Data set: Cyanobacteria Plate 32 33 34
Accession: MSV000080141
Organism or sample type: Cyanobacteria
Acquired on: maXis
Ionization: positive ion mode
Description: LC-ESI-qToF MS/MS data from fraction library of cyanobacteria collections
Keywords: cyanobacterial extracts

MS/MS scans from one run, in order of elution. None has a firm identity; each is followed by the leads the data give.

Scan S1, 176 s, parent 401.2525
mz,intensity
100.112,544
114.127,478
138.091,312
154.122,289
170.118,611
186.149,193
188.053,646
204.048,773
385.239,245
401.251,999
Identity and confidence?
Fragments with one fitting formula: 114.127 C7H16N+, 100.112 C6H14N+. No confident formula. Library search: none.

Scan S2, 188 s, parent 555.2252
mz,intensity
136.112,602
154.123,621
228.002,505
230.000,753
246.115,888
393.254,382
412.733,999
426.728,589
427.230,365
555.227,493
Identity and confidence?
Fragments with one fitting formula: 136.112 C9H14N+. No confident formula. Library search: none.

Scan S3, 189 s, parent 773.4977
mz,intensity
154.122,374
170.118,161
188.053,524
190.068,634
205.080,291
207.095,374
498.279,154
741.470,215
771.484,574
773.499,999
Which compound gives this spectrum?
Mass differences fit CH4O to 741.470. Fragments with one fitting formula: 170.118 C9H16NO2+. No confident formula. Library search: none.

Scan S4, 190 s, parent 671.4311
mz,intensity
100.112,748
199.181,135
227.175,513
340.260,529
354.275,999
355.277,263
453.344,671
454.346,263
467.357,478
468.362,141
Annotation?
Fragments with one fitting formula: 100.112 C6H14N+. No confident formula. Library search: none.

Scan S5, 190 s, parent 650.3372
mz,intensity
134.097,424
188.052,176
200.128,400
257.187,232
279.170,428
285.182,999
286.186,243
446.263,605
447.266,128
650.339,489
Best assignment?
Fragments with one fitting formula: 134.097 C9H12N+. No confident formula. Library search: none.

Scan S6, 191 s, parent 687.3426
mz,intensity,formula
134.097,999,C9H12N+
165.090,214,C10H13O2+
191.118,168,C11H15N2O+
208.132,123,
209.129,514,C11H17N2O2+
227.139,417,C11H19N2O3+
397.210,156,
623.344,909,
624.347,358,
687.344,815,C35H51N4O8S+ (precursor)
Identity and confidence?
Best ion formula, uncertain: C35H51N4O8S+.

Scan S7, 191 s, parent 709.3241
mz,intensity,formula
134.095,47,
209.128,53,C11H17N2O2+
234.149,54,C14H20NO2+
248.129,47,C14H18NO3+
423.230,55,
645.326,999,
646.330,284,
647.329,68,
649.357,170,C34H50N4NaO7+ (loss of COS)
709.322,550,C35H50N4NaO8S+ (precursor)
Which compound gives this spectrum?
Best ion formula, uncertain: C35H50N4NaO8S+. Another ion of the same compound would help confirm this.

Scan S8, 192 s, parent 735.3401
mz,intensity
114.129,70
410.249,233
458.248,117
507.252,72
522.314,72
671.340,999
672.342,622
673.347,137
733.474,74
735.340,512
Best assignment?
Best ion formula, uncertain: C37H52N4NaO8S+. Another ion of the same compound would help confirm this.

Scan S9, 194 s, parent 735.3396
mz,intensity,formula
154.122,60,C9H16NO+
234.148,58,
350.197,87,C19H28NO5+
671.342,999,
672.345,535,
673.350,116,
714.367,84,
715.348,74,
733.474,218,
735.340,793,C37H52N4NaO8S+ (precursor)
Annotation?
Likely formula C37H52N4O8S ([M+Na]+, ion C37H52N4NaO8S+). Another ion of the same compound would help confirm this.

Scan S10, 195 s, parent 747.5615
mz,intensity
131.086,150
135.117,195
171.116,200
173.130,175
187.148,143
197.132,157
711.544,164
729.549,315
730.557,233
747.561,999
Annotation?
Mass differences fit H2O to 729.549. Fragments with one fitting formula: 171.116 C13H15+, 135.117 C10H15+, 131.086 C10H11+. No confident formula. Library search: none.

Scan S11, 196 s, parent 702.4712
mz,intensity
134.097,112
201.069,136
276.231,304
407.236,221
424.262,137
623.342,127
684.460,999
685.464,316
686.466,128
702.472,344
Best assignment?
Mass differences fit H2O to 684.460. Fragments with one fitting formula: 134.097 C9H12N+. Ranked ion formulas (unconfirmed): C39H64N3O8+ (score 0.15, explains 82%). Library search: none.

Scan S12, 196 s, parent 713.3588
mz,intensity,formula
165.091,685,C10H13O2+
191.118,258,C11H15N2O+
209.129,525,C11H17N2O2+
227.138,305,C11H19N2O3+
234.149,958,C14H20NO2+
262.144,506,C15H20NO3+
423.228,421,
649.359,999,
650.361,370,
713.358,786,C37H53N4O8S+ (precursor)
What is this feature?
Best ion formula, uncertain: C37H53N4O8S+.

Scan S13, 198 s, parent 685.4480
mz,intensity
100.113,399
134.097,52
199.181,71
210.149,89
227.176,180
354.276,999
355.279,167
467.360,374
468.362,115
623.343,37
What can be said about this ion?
Fragments with one fitting formula: 134.097 C9H12N+, 100.113 C6H14N+. No confident formula. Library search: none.

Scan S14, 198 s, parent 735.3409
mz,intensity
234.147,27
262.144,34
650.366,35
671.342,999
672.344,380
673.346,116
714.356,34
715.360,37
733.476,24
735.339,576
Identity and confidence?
Likely formula C37H52N4O8S ([M+Na]+, ion C37H52N4NaO8S+). Another ion of the same compound would help confirm this.

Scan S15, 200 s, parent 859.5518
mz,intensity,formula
114.127,900,C7H16N+
115.130,100,
134.097,139,C9H12N+
291.170,163,C16H23N2O3+
484.371,205,
494.356,106,
569.387,156,
730.477,200,
857.514,150,
859.552,999,C45H75N6O10+ (precursor)
Identity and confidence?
Likely formula C45H74N6O10 ([M+H]+, ion C45H75N6O10+). Likely class: Peptidomimetics.

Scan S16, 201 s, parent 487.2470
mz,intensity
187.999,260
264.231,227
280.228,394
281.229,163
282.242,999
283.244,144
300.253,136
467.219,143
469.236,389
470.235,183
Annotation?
Mass differences fit H2O to 469.236. Ranked ion formulas (unconfirmed): C23H39N2O7S+ (score 0.46, explains 85%). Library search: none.

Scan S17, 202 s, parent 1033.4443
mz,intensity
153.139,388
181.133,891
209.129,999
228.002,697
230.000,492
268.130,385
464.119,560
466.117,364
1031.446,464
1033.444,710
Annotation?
Fragments with one fitting formula: 153.139 C9H17N2+. No confident formula. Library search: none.

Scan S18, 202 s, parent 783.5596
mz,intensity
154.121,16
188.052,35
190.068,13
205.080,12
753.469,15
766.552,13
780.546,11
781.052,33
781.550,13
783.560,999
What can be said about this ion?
Best ion formula, uncertain: C42H80NaO11+. Another ion of the same compound would help confirm this.

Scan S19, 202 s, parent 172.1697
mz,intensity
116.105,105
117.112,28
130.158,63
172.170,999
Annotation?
The ion is C10H22NO+. This scan alone may not settle the call.

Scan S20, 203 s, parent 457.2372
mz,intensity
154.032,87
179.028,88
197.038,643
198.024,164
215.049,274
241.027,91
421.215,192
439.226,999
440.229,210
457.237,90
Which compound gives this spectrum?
Mass differences fit H2O to 439.226, 2 H2O to 421.215. Ranked ion formulas (unconfirmed): C22H37N2O6S+ (score 0.34, explains 87%). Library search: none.

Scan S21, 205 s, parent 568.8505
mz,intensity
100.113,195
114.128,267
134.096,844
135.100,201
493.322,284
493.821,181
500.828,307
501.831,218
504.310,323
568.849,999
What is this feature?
Fragments with one fitting formula: 134.096 C9H12N+, 114.128 C7H16N+, 100.113 C6H14N+. No confident formula. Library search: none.

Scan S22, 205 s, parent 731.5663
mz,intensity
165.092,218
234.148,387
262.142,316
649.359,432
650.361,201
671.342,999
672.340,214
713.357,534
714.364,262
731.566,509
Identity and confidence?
No confident formula. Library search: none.

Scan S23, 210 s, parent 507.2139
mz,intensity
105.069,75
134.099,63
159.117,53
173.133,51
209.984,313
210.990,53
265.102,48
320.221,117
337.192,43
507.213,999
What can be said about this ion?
Fragments with one fitting formula: 173.133 C13H17+, 159.117 C12H15+, 105.069 C8H9+. No confident formula. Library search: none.

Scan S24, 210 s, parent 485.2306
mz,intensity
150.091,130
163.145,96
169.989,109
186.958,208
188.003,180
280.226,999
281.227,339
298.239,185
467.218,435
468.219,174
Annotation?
Mass differences fit H2O to 467.218. No confident formula. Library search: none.

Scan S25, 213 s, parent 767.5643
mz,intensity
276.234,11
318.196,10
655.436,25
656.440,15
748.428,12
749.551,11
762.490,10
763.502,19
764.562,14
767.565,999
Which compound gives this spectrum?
Best ion formula, uncertain: C42H80NaO10+. Another ion of the same compound would help confirm this.

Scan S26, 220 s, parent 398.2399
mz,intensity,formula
114.093,51,
114.127,244,C7H16N+
138.090,85,C8H12NO+
154.122,53,C9H16NO+
170.116,95,C7H17NNaO2+
186.148,64,C10H20NO2+
188.053,216,
190.065,40,C14H8N+
232.167,53,C13H23NNaO+
398.240,999,C21H33N3NaO3+ (precursor)
Annotation?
[M+Na]+ of C21H33N3O3; best candidate, uncertain: CC(C)(C)C(=O)Nc1cc(NC(=O)C(C)(C)C)cc(NC(=O)C(C)(C)C)c1. Likely class: Benzene and substituted derivatives. Another ion of the same compound would help confirm this.

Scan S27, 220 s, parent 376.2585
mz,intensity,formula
105.071,40,
125.069,38,
209.127,105,C11H17N2O2+
275.176,69,C16H23N2O2+
292.202,175,C16H26N3O2+ (loss of C5H8O)
293.186,58,C16H25N2O3+ (loss of C5H9N)
294.186,50,C20H24NO+ (loss of CH10N2O2)
302.186,90,C17H24N3O2+ (loss of C4H10O)
374.210,52,
376.259,999,C21H34N3O3+ (precursor)
What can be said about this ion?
[M+H]+ of C21H33N3O3; best candidate, uncertain: CC(C)(C)C(=O)Nc1cc(NC(=O)C(C)(C)C)cc(NC(=O)C(C)(C)C)c1. Likely class: Benzene and substituted derivatives.
Candidates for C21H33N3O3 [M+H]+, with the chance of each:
CC(C)(C)C(=O)Nc1cc(NC(=O)C(C)(C)C)cc(NC(=O)C(C)(C)C)c1, p=0.65
not listed, p=0.35

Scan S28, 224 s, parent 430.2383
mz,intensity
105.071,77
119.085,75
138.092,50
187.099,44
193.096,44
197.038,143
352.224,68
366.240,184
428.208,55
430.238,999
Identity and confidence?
Fragments with one fitting formula: 138.092 C8H12NO+, 119.085 C9H11+, 105.071 C8H9+. No confident formula. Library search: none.

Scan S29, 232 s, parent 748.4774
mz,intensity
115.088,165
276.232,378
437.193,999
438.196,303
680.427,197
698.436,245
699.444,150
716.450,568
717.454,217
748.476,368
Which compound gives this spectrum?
Mass differences fit CH4O to 716.450. No confident formula. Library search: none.

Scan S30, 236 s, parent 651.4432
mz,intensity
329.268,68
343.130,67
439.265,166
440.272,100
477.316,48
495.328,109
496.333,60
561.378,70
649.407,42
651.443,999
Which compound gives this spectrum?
No confident formula. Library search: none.
